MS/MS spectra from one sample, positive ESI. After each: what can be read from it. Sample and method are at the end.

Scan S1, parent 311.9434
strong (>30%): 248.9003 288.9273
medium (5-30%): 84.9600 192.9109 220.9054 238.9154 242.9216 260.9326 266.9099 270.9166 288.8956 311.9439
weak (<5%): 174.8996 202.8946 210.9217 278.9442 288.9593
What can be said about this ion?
Likely inorganic or metal-containing ion. Observed at 355 s.

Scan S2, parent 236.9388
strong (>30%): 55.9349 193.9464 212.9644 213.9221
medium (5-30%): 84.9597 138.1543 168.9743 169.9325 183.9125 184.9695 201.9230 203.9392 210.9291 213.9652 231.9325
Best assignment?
Likely inorganic or metal-containing ion. Observed at 356 s.

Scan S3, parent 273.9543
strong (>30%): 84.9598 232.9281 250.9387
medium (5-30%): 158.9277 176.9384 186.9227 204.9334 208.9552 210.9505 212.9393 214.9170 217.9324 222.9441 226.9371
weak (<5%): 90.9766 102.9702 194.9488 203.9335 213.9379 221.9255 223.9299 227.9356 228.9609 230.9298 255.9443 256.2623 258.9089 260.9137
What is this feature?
Likely inorganic or metal-containing ion. Observed at 356 s.

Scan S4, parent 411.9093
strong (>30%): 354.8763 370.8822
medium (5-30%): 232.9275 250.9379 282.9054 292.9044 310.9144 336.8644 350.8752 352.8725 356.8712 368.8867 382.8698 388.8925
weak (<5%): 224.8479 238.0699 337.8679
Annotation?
Likely inorganic or metal-containing ion. Observed at 357 s.

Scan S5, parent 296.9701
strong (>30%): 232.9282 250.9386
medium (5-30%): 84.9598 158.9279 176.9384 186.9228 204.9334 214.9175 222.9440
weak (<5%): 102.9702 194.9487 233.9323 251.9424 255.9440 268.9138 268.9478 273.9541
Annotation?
Likely inorganic or metal-containing ion. Observed at 358 s.

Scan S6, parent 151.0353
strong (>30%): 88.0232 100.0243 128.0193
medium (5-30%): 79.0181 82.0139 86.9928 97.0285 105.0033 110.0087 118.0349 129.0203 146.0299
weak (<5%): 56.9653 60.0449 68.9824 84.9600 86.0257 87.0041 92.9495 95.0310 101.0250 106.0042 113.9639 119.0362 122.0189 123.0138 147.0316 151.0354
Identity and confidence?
Likely magnesium adduct ion: MgC5H7N2O2+. This scan alone may not settle the call. Observed at 359 s.

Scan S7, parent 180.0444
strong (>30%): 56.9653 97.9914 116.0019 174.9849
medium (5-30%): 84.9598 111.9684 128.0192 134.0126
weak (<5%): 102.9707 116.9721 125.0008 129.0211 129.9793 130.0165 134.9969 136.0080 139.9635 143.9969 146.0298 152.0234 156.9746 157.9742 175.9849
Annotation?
Likely calcium adduct ion: CaC6H10N3O+. Observed at 359 s.

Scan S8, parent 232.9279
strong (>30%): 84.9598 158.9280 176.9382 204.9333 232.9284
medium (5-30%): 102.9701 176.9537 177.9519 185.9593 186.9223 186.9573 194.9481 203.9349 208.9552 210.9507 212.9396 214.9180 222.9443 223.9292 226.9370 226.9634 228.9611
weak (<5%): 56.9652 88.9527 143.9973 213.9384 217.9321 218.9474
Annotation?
Likely inorganic or metal-containing ion. Observed at 363 s.

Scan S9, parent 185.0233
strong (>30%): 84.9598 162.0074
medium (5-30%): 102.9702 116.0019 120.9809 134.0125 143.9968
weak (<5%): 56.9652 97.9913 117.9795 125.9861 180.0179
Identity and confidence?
Likely calcium adduct ion: CaC5H9N2O3+. Observed at 363 s.

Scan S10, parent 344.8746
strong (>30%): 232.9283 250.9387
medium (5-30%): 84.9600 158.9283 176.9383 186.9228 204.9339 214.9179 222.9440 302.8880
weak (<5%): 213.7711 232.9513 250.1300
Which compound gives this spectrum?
Likely inorganic or metal-containing ion. Observed at 364 s.

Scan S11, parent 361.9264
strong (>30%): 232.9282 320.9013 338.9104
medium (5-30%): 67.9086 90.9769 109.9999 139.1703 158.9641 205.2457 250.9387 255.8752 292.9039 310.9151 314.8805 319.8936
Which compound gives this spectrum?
Likely inorganic or metal-containing ion. Observed at 366 s.

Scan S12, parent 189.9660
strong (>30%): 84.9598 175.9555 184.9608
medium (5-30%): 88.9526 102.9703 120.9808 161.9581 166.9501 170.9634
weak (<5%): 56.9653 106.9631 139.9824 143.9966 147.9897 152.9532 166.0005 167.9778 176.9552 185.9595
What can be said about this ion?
Likely inorganic or metal-containing ion. Observed at 367 s.

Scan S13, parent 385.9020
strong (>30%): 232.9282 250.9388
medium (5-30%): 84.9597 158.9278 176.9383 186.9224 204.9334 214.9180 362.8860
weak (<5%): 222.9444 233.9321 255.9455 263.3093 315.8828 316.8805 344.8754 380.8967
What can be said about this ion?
Likely inorganic or metal-containing ion. Observed at 372 s.

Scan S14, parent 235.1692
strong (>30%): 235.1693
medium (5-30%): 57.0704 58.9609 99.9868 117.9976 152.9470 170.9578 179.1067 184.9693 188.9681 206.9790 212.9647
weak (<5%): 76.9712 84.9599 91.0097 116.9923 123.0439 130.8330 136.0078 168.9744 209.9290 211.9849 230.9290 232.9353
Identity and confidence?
Likely formula C15H22O2 ([M+H]+, ion C15H23O2+). Observed at 374 s.

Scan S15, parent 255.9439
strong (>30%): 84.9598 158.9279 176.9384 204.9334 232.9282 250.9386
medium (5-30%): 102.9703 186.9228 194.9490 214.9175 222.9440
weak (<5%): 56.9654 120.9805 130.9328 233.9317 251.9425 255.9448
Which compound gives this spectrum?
Likely inorganic or metal-containing ion. Observed at 375 s.

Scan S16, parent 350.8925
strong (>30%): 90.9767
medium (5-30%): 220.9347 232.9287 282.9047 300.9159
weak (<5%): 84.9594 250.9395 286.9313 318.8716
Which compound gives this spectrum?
Likely inorganic or metal-containing ion. Observed at 376 s.

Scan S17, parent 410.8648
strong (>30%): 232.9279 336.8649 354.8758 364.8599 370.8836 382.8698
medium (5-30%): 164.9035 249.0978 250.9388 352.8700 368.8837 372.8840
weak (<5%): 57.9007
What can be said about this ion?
Likely inorganic or metal-containing ion. Observed at 377 s.

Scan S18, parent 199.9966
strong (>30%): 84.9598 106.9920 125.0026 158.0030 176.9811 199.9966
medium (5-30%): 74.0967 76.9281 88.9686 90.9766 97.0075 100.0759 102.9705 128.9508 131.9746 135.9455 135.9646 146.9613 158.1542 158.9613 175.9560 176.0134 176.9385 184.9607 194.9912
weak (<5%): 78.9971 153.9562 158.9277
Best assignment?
Likely inorganic or metal-containing ion. This scan alone may not settle the call. Observed at 377 s.

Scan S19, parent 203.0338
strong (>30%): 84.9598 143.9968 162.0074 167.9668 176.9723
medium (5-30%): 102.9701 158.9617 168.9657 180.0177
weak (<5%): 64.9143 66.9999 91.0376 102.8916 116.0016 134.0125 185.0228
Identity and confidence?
Likely inorganic or metal-containing ion. Observed at 380 s.

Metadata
Instrument: Q Exactive
Study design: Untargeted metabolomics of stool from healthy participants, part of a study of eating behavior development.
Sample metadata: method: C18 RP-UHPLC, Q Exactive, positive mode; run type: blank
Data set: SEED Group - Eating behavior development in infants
